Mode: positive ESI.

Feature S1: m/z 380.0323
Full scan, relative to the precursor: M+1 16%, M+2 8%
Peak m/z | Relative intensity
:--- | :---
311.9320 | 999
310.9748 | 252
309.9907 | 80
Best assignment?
Reads as inorganic or metal-containing ion. This scan alone may not settle the call. It comes off at 11.7 min. CE 35.

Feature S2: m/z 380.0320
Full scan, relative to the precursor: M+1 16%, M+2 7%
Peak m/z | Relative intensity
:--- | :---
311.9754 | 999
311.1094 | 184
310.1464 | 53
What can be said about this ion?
Reads as inorganic or metal-containing ion. This scan alone may not settle the call. It comes off at 11.8 min. CE 35.

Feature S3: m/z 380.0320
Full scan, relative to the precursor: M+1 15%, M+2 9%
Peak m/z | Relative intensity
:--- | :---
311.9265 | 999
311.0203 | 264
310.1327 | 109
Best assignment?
Reads as inorganic or metal-containing ion. This scan alone may not settle the call. It comes off at 11.8 min. CE 35.

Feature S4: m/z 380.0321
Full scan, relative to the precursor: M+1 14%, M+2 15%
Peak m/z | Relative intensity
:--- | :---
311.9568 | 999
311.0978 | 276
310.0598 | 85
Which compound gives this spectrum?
Reads as inorganic or metal-containing ion. This scan alone may not settle the call. It comes off at 11.8 min. CE 35.

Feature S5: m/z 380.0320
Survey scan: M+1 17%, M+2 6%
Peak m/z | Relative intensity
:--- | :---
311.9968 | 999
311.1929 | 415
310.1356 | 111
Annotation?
Reads as inorganic or metal-containing ion. This scan alone may not settle the call. It comes off at 11.9 min. CE 35.

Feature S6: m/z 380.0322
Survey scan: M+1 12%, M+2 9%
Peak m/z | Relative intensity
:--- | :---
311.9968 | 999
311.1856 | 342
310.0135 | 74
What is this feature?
Reads as inorganic or metal-containing ion. This scan alone may not settle the call. It comes off at 12.0 min. CE 35.

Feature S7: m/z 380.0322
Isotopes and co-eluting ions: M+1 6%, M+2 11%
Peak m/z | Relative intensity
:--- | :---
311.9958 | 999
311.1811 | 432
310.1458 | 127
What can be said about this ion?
Reads as inorganic or metal-containing ion. This scan alone may not settle the call. It comes off at 12.1 min. CE 35.

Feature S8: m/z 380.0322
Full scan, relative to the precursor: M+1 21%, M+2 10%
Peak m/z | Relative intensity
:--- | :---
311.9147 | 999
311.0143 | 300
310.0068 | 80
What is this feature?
Reads as inorganic or metal-containing ion. This scan alone may not settle the call. It comes off at 12.1 min. CE 35.

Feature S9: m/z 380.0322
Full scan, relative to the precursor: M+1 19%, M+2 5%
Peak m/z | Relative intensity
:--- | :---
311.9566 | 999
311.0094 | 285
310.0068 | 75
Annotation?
Reads as inorganic or metal-containing ion. This scan alone may not settle the call. It comes off at 12.1 min. CE 35.

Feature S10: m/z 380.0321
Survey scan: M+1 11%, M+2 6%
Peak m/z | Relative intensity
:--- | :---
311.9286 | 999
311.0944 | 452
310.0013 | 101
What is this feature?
Reads as inorganic or metal-containing ion. This scan alone may not settle the call. It comes off at 12.2 min. CE 35.

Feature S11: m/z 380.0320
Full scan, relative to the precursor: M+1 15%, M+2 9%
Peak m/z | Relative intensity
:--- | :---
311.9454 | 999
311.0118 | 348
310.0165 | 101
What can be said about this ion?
Reads as inorganic or metal-containing ion. This scan alone may not settle the call. It comes off at 12.2 min. CE 35.

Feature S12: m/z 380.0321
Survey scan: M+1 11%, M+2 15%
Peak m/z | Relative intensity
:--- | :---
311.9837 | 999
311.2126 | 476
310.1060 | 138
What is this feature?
Reads as inorganic or metal-containing ion. This scan alone may not settle the call. It comes off at 12.2 min. CE 35.

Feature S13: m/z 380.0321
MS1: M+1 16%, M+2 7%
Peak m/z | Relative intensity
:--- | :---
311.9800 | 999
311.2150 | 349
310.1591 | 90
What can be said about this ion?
Reads as inorganic or metal-containing ion. This scan alone may not settle the call. It comes off at 12.3 min. CE 35.

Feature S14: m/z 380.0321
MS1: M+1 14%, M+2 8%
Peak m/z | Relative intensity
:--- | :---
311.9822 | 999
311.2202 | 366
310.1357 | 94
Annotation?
Reads as inorganic or metal-containing ion. This scan alone may not settle the call. It comes off at 12.3 min. CE 35.

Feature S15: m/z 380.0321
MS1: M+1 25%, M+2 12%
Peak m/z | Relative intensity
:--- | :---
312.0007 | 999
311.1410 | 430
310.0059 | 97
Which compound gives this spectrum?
Reads as inorganic or metal-containing ion. This scan alone may not settle the call. It comes off at 12.3 min. CE 35.

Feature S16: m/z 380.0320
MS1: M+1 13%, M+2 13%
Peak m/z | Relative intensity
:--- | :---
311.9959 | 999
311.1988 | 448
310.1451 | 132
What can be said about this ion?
Reads as inorganic or metal-containing ion. This scan alone may not settle the call. It comes off at 12.4 min. CE 35.

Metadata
Organism listed for the study: Spinacia oleracea
Acquired on: LTQ-FT (Thermo Fisher Scientific)
Run details: organism: Spinacia oleracea; treatment: no film; tissue: leaf; cultivar: Nihon
